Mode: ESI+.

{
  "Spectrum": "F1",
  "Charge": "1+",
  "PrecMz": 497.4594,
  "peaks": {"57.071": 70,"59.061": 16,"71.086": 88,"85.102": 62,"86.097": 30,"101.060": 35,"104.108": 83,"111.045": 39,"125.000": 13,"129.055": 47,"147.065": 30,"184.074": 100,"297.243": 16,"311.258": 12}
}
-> Low-mass fragments fit 104.108 C5H14NO+, 86.097 C5H12N+, 85.102 C6H13+, 71.086 C5H11+, 59.061 C2H7N2+, 57.071 C4H9+. Often a marker: 104.108 (choline); isomers are possible. RT = 5.4 min

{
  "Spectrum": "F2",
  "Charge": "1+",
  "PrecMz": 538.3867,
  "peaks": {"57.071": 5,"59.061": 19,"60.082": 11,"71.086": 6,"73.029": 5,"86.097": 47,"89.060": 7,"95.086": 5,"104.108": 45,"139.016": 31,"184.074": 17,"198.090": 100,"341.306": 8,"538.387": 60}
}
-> C27H57NO7P+; most likely C27H56NO7P as [M+H]+. No structure assigned. Class: Glycerophospholipids. Estimated probability 0.86. RT = 5.1 min.
Ranked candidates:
  12% CCCCCCCCCCCCCCCCOCC(COP(=O)(OC)OCC[N+](C)(C)C)OC(C)=O as [M]+
  5% CCCCCCCCCCCCCCCCCC(=O)OCC(O)COP(=O)([O-])OCCC[N+](C)(C)C as [M+H]+
  3% CCCCCCCCCCCCCCCCCC(=O)OCC(COP(=O)(O)OCC[N+](C)(C)C)OC as [M+H]+
  80% something else
Assigned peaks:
  538.387 precursor
  341.306 C21H41O3+
  198.090 C6H17NO4P+
  139.016 C3H8O4P+
  104.108 C5H14NO+
  95.086 C7H11+
  86.097 C5H12N+
  73.029 C3H5O2+
  71.086 C5H11+
  60.082 C3H10N+
  57.071 C4H9+

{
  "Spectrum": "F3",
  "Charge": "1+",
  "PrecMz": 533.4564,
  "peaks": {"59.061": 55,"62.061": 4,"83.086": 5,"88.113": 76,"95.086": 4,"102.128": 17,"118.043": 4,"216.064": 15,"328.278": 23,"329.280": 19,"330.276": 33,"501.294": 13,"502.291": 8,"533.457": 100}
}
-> Ion formula C32H62NaO4+; adduct and structure open. Another ion of the same compound would help confirm this. Some main peaks are unassigned, so the spectrum may be mixed. RT = 5.4 min

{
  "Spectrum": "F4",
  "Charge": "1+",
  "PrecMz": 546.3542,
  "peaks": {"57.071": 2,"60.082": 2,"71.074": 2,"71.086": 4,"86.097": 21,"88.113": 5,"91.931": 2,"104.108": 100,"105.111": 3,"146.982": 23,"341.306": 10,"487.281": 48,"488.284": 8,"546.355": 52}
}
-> C26H54NNaO7P+; most likely C26H54NO7P as [M+Na]+. No structure assigned. Class: Glycerophospholipids. Estimated probability 0.99. RT = 5.3 min.
Assigned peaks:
  546.355 precursor
  487.281 C23H45NaO7P+
  341.306 C21H41O3+
  146.982 C2H5NaO4P+
  104.108 C5H14NO+
  88.113 C5H14N+
  86.097 C5H12N+

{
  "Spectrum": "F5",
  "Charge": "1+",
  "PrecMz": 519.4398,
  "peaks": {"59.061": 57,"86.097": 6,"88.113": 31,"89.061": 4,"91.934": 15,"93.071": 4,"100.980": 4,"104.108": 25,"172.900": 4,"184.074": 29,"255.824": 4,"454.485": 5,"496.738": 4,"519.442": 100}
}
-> Low-mass fragments fit 104.108 C5H14NO+, 93.071 C7H9+, 89.061 C4H9O2+, 88.113 C5H14N+, 86.097 C5H12N+, 59.061 C2H7N2+. Often a marker: 104.108 (choline); isomers are possible. RT = 5.5 min

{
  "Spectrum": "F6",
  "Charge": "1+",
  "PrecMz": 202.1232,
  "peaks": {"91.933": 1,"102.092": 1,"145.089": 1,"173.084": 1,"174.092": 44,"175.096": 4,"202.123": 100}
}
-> [M+H]+ of C13H15NO; best candidate, uncertain: 6-ethoxy-2,4-dimethylquinoline, CCOc1ccc2nc(C)cc(C)c2c1. Estimated probability 0.67. RT = 5.3 min.
Ranked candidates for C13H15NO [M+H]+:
  67% 6-ethoxy-2,4-dimethylquinoline, CCOc1ccc2nc(C)cc(C)c2c1
  33% something else
Assigned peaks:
  202.123 precursor
  174.092 C11H12NO+

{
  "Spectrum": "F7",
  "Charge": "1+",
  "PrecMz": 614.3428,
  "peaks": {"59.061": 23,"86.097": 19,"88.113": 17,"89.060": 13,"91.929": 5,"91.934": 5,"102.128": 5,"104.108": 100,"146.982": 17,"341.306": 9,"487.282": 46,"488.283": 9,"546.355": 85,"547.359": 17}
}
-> Low-mass fragments fit 104.108 C5H14NO+, 102.128 C6H16N+, 89.060 C4H9O2+, 88.113 C5H14N+, 86.097 C5H12N+, 59.061 C2H7N2+. Often a marker: 104.108 (choline), 86.097 (leucine or isoleucine immonium); isomers are possible. RT = 5.1 min

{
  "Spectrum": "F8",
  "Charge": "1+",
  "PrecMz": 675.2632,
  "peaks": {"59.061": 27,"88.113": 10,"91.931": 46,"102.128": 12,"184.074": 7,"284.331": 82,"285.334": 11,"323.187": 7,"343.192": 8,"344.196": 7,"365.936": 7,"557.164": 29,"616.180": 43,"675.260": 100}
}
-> Ion formula probably C33H50KO8P2+. Another ion of the same compound would help confirm this. RT = 5.3 min

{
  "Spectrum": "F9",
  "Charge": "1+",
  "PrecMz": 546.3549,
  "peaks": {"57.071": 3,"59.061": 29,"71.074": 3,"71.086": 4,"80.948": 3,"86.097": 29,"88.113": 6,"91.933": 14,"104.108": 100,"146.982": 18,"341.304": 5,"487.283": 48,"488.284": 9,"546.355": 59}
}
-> C26H54NNaO7P+; most likely C26H54NO7P as [M+Na]+. No structure assigned. Class: Glycerophospholipids. Estimated probability 0.96. RT = 5.4 min.
Assigned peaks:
  546.355 precursor
  487.283 C23H45NaO7P+
  146.982 C2H5NaO4P+
  104.108 C5H14NO+
  88.113 C5H14N+
  86.097 C5H12N+

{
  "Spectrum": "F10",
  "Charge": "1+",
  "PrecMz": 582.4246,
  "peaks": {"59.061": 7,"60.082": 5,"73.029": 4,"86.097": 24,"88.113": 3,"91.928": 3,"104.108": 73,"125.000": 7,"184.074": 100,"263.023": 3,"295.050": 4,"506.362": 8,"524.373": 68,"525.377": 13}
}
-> Low-mass fragments fit 104.108 C5H14NO+, 86.097 C5H12N+, 59.061 C2H7N2+. Often a marker: 104.108 (choline); isomers are possible. RT = 5.2 min

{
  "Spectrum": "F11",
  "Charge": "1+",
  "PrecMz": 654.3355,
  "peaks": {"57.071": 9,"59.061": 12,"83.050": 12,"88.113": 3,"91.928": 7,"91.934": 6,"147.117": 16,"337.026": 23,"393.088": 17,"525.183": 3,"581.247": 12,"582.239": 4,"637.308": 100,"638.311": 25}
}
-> [M+NH4]+ of C33H50O8P2; best candidate, uncertain: CC(C)(C)c1ccc(OP2(=O)OCC3(CO2)COP(=O)(Oc2ccc(C(C)(C)C)cc2C(C)(C)C)OC3)c(C(C)(C)C)c1. Estimated probability 0.61. RT = 5.4 min.
Ranked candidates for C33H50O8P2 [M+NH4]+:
  61% CC(C)(C)c1ccc(OP2(=O)OCC3(CO2)COP(=O)(Oc2ccc(C(C)(C)C)cc2C(C)(C)C)OC3)c(C(C)(C)C)c1
  39% something else
Assigned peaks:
  637.308 C33H51O8P2+
  581.247 C29H43O8P2+
  393.088 C15H23O8P2+
  147.117 C11H15+
  83.050 C5H7O+
  57.071 C4H9+

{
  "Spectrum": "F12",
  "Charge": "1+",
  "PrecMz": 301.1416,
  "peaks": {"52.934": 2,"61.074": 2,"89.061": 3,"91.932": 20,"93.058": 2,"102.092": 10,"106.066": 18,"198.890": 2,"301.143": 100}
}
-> Low-mass fragments fit 106.066 C7H8N+, 89.061 C4H9O2+. RT = 5.3 min

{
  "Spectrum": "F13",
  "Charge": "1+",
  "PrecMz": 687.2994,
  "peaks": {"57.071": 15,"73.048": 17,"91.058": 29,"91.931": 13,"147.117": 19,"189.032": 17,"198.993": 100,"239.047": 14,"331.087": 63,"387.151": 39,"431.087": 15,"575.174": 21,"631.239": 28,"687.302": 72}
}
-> Precursor loses C4H8 to 631.239. Low-mass fragments fit 57.071 C4H9+. RT = 5.5 min

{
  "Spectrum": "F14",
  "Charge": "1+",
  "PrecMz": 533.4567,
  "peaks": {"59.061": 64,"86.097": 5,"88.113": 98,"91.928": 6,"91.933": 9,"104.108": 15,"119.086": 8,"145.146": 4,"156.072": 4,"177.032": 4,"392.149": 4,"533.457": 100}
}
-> Ion formula C32H62NaO4+; adduct and structure open. Another ion of the same compound would help confirm this. Some main peaks are unassigned, so the spectrum may be mixed. RT = 5.1 min

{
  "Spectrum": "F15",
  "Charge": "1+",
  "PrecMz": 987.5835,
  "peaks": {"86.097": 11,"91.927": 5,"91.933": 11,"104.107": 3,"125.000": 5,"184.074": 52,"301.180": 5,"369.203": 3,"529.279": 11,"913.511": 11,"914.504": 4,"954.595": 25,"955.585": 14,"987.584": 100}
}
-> Low-mass fragments fit 104.107 C5H14NO+, 86.097 C5H12N+. RT = 5.4 min

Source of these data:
Species: Homo sapiens
Acquired on: Q-Exactive
Preparation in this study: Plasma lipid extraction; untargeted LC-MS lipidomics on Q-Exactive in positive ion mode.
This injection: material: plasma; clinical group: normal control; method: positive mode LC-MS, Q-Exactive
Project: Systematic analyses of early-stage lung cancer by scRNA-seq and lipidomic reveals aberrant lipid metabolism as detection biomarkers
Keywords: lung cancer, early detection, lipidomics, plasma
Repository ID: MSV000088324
